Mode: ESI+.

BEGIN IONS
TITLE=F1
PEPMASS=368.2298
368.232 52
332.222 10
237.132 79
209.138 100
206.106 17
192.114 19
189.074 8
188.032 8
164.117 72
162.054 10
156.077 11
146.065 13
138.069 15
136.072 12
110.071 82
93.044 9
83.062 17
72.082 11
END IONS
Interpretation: [M+H]+ of C17H29N5O4; a weak lead is CC(C)CC(NC(=O)C(N)Cc1cnc[nH]1)C(=O)NC(C(=O)O)C(C)C or something close to it. Retention 151 s.
Annotated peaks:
368.232 C17H30N5O4+ precursor
206.106 C11H14N2O2+•
192.114 C10H14N3O+
156.077 C6H10N3O2+
136.072 C3H10N3O3+
110.071 C5H8N3+
93.044 C5H5N2+

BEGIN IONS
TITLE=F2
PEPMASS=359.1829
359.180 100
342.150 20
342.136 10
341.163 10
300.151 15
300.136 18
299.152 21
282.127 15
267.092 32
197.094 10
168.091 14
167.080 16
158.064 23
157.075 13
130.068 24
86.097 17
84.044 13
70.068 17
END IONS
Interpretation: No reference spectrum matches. No formula scored well. By mass alone: 86.097 C5H12N+, 84.044 C4H6NO+. Retention 159 s.

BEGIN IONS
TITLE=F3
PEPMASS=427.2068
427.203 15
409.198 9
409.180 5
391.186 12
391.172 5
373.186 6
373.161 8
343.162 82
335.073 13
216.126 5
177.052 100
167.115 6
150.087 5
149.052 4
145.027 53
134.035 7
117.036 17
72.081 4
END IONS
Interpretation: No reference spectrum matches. No formula scored well. Mass differences fit 2 H2O to 391.186. Retention 154 s.

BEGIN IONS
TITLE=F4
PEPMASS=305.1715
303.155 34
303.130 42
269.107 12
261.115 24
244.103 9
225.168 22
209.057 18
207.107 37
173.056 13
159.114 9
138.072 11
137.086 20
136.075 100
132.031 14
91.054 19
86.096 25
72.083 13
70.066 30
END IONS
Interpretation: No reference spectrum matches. No formula scored well. By mass alone: 173.056 C6H9N2O4+, 91.054 C7H7+, 86.096 C5H12N+. Retention 155 s.

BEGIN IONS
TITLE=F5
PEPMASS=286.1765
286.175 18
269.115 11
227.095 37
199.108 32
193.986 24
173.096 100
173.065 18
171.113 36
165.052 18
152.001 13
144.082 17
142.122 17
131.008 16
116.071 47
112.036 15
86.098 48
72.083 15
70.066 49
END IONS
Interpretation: C13H24N3O4+; most likely C13H23N3O4 as [M+H]+. No structure assigned. Retention 152 s.

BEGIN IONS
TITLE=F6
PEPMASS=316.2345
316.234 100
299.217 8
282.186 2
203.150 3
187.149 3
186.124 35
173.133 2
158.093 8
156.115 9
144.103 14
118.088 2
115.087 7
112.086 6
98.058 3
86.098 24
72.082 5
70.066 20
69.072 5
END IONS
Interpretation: Ion formula probably C14H30N5O3+. A better scan would help confirm this. Retention 160 s.

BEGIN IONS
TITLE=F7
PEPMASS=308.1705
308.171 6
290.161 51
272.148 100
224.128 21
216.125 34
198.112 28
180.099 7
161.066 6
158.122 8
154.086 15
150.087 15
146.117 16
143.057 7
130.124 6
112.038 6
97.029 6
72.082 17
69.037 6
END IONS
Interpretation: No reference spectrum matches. No formula scored well. Mass differences fit H2O to 290.161, C6H10O5 to 146.117. By mass alone: 97.029 C5H5O2+. Retention 164 s.

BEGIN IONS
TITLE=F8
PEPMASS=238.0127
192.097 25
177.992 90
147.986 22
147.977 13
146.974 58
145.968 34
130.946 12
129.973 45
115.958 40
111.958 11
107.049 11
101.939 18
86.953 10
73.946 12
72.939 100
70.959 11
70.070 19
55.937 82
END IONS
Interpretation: Reads as inorganic or metal-containing ion. Retention 152 s.

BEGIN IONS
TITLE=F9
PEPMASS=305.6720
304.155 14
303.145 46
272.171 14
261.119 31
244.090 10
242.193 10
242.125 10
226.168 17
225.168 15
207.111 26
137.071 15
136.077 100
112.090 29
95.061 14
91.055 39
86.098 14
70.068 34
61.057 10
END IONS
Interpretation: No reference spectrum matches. No formula scored well. By mass alone: 95.061 C5H7N2+, 91.055 C7H7+. Retention 154 s.

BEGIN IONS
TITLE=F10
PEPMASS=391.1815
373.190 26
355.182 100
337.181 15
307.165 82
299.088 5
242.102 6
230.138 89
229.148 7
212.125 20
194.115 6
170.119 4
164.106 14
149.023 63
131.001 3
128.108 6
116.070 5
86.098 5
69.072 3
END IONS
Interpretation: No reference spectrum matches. Candidate ion formulas, none certain: C15H27N4O8+ (score 0.12, explains 76%). By mass alone: 128.108 C7H14NO+, 116.070 C5H10NO2+. Retention 152 s.

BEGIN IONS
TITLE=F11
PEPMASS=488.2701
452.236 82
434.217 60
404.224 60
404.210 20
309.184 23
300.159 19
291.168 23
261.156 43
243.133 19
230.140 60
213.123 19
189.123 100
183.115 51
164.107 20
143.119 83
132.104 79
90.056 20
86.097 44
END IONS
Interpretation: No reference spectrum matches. No formula scored well. By mass alone: 143.119 C7H15N2O+. Retention 150 s.

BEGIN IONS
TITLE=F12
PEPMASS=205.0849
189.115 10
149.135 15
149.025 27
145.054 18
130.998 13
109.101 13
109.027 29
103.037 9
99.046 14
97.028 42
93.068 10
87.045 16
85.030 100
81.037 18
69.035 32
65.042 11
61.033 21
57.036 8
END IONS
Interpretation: Ion formula probably C12H13O3+. This spectrum alone may not be enough to confirm it. Retention 159 s.

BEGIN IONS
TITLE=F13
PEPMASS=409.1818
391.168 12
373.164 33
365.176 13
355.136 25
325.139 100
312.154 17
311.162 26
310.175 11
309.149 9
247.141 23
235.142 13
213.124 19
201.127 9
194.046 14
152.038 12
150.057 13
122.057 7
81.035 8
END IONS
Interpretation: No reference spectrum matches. No formula scored well. Retention 157 s.

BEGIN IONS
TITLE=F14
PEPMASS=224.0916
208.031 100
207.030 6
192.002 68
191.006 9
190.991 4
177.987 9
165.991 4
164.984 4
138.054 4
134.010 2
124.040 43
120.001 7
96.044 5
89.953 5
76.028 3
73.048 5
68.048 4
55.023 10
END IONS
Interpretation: Ion formula probably C11H14NO4+. Much of the strong signal is not assigned to this ion. Retention 164 s.

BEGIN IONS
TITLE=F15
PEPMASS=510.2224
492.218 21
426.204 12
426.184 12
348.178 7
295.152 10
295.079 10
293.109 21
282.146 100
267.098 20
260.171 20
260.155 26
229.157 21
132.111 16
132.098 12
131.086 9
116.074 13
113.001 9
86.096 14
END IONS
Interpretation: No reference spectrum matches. No formula scored well. By mass alone: 131.086 C10H11+, 86.096 C5H12N+. Retention 163 s.

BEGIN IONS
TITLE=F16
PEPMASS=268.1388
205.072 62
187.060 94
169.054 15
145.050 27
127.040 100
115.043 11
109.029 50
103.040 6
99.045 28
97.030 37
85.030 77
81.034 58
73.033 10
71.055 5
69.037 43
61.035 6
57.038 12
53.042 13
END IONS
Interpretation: C10H22NO7+; most likely C10H18O7 as [M+NH4]+. No structure assigned. A better scan would help confirm this. Retention 162 s.
Annotated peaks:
205.072 C8H13O6+
187.060 C8H11O5+
145.050 C6H9O4+
127.040 C6H7O3+
109.029 C6H5O2+
99.045 C5H7O2+
81.034 C5H5O+

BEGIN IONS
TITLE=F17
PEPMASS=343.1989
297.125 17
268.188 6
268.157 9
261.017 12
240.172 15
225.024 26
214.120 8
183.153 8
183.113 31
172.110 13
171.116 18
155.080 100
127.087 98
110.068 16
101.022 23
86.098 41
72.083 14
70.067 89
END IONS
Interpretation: Ion formula probably C15H27N4O5+. A better scan would help confirm this. Retention 154 s.

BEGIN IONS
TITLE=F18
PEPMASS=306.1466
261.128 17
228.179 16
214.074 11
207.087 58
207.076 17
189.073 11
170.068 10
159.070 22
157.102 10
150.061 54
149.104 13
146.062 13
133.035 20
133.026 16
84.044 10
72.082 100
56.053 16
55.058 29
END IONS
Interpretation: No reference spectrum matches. No formula scored well. By mass alone: 157.102 C12H13+, 84.044 C4H6NO+. Retention 163 s.

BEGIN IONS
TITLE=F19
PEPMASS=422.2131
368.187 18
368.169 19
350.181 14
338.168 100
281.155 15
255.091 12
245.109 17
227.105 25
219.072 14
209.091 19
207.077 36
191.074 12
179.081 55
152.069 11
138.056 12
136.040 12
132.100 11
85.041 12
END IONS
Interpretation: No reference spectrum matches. No formula scored well. By mass alone: 138.056 C7H8NO2+, 85.041 C3H5N2O+. Retention 158 s.

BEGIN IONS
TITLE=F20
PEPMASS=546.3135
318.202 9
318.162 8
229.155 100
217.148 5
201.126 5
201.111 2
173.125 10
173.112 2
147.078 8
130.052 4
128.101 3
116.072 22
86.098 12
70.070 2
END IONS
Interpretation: Ion formula probably C24H44N5O9+. This spectrum alone may not be enough to confirm it. Retention 156 s.
Annotated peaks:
318.202 C14H28N3O5+
318.162 C8H24N5O8+
229.155 C11H21N2O3+

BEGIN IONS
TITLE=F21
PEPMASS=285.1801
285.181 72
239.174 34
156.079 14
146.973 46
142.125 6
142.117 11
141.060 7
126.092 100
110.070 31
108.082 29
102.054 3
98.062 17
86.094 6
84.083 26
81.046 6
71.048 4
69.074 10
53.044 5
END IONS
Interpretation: Ion formula probably C14H25N2O4+. A better scan would help confirm this. Retention 164 s.

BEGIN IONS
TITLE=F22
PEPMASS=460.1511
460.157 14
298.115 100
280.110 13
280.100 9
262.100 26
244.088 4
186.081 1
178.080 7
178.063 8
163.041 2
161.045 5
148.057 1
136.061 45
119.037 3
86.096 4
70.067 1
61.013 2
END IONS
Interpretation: C17H26N5O8S+; most likely C17H25N5O8S as [M+H]+. No structure assigned. Retention 158 s.
Ranked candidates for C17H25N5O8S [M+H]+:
CSCC1OC(n2cnc3c(NCC(=O)C(O)C(O)C(O)CO)ncnc32)C(O)C1O (in silico) 0.20
something else 0.80
Annotated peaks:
298.115 C11H16N5O5+
280.110 C16H14N3O2+
280.100 C14H18NO3S+
136.061 C4H10NO4+
86.096 C5H12N+

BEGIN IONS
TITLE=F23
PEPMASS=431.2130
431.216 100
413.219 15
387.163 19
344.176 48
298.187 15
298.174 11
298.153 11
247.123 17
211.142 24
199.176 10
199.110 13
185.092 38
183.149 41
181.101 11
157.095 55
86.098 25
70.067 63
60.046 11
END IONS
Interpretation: Ion formula probably C18H31N4O8+. Retention 157 s.

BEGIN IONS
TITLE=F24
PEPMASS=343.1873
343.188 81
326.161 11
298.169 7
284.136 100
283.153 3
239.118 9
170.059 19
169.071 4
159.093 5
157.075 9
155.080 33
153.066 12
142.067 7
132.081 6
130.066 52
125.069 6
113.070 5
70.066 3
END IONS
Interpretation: Ion formula C17H23N6O2+; adduct and structure open. Retention 162 s.
Annotated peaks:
343.188 C17H23N6O2+ precursor
326.161 C17H20N5O2+
239.118 C15H15N2O+
170.059 C9H6N4+•
159.093 C10H11N2+
155.080 C5H9N5O+•
153.066 C7H9N2O2+
132.081 C9H10N+
130.066 C9H8N+
113.070 C5H9N2O+

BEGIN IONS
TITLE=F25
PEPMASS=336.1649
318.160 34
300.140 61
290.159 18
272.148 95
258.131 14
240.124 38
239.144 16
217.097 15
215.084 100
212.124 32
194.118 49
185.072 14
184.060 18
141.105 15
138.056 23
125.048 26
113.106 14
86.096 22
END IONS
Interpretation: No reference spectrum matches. No formula scored well. Mass differences fit CH2O2 to 290.159. By mass alone: 86.096 C5H12N+. Retention 155 s.

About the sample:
Source given for the study: vinegar
Instrument: Agilent 5977B,  TripleTOF5600
Material: commercial vinegar
Data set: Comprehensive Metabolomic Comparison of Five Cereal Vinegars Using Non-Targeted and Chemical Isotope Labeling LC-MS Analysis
Keywords: GC-MS, LC-MS
